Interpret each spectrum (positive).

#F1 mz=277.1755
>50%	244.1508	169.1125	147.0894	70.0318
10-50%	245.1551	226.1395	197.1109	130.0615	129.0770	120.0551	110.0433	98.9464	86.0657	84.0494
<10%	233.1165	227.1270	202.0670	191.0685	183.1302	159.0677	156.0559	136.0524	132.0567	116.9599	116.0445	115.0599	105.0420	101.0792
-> Low-mass fragments fit 120.0551 C6H6N3+. It comes off at 147 s.

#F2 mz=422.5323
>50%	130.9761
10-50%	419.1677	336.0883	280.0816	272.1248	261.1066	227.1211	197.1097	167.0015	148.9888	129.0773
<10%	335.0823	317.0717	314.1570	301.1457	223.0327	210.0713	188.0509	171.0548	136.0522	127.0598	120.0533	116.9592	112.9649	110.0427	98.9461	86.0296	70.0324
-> Likely inorganic or metal-containing ion. This scan alone may not settle the call. It comes off at 108 s.

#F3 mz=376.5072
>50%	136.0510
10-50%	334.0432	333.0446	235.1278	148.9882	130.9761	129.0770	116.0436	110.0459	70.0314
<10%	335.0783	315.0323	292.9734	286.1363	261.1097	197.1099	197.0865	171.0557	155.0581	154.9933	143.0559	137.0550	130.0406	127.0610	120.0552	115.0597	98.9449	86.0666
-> Likely inorganic or metal-containing ion. This scan alone may not settle the call. It comes off at 104 s.

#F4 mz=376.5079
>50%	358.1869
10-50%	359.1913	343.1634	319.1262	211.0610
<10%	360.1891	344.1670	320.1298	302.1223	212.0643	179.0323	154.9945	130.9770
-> Likely inorganic or metal-containing ion. This scan alone may not settle the call. It comes off at 274 s.

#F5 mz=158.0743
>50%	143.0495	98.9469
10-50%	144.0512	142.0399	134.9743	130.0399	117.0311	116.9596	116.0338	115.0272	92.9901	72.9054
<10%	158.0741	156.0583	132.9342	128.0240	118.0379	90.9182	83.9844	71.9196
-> No confident match or formula. It comes off at 105 s.

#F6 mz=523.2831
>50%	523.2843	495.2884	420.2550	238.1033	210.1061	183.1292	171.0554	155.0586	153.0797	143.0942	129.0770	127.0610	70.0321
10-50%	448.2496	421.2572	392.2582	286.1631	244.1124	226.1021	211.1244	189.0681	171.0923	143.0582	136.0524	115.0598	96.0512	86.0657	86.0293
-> Mass differences fit CO to 495.2884, C2H5NO2 to 448.2496. It comes off at 144 s.

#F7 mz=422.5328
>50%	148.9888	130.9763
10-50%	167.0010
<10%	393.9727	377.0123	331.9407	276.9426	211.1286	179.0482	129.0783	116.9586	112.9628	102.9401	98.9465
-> Likely inorganic or metal-containing ion. It comes off at 279 s.

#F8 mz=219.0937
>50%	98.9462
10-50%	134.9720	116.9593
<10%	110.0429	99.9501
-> Likely inorganic or metal-containing ion. It comes off at 106 s.

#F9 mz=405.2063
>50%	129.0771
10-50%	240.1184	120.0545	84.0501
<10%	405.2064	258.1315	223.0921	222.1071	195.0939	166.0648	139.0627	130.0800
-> Likely magnesium adduct ion: MgC14H34N2O8Na+. It comes off at 132 s.

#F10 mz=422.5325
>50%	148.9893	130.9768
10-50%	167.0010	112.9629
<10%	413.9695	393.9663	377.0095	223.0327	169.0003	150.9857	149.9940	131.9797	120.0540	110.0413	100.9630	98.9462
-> Likely inorganic or metal-containing ion. It comes off at 238 s.

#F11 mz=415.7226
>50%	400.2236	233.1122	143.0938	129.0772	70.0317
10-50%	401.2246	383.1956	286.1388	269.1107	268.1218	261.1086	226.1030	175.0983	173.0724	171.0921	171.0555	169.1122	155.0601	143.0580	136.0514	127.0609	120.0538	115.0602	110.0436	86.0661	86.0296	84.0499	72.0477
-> Low-mass fragments fit 171.0921 C11H11N2+. It comes off at 145 s.

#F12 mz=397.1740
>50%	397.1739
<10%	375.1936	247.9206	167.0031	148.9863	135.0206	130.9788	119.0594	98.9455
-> Best ion formula, uncertain: C20H26N2NaO5+. This scan alone may not settle the call. It comes off at 275 s.

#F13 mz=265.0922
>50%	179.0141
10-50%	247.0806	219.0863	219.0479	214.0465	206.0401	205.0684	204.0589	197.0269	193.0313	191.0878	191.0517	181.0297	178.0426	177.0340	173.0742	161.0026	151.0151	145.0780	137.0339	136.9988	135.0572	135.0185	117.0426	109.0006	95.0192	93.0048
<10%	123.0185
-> Mass differences fit H2O to 247.0806, CH2O2 to 219.0863. Low-mass fragments fit 123.0185 C5H3N2O2+. It comes off at 251 s.

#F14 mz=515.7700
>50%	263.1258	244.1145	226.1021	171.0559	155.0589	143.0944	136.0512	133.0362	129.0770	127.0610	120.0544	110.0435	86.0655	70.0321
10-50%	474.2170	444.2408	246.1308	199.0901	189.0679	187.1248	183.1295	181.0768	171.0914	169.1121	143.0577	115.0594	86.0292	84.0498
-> Low-mass fragments fit 171.0914 C11H11N2+. It comes off at 166 s.

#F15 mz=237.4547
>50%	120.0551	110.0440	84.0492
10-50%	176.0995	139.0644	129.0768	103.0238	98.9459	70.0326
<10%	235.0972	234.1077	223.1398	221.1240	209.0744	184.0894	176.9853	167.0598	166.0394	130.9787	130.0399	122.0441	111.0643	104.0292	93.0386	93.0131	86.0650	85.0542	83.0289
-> Unknown. It comes off at 155 s.

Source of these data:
Source given for the study: Skin microbe isolates
MS platform: impact HD
Extract: SPE HLB, 100% MeOH elution
Medium: TSB
Setting: human skin isolate
Material: culture extract of skin isolate
Data set: Human Skin Microbiome Isolates
